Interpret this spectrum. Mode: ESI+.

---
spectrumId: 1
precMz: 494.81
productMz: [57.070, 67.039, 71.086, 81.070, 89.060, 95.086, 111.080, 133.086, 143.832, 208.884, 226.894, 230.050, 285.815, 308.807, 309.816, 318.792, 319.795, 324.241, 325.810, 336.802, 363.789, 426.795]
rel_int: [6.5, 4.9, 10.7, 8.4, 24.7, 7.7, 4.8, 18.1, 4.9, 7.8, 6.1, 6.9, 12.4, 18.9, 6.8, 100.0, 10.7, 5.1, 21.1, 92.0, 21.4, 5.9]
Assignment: Likely inorganic or metal-containing ion. It comes off at 9.2 min.

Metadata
Organism: Euphorbiaceae
MS platform: Q-Exactive Plus
Study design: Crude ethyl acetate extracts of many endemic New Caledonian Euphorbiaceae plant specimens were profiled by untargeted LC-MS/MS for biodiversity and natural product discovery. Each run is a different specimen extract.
Preparation in this study: Crude EtOAc extracts of plant material; LC-MS/MS on Q-Exactive Plus, data-dependent MS2, positive ionisation.
Setting: New Caledonia
Method: Q-Exactive Plus, ddMS2, positive mode
Material: plant crude extract
Extract: ethyl acetate
Project: New Caledonian Euphorbiaceae part2
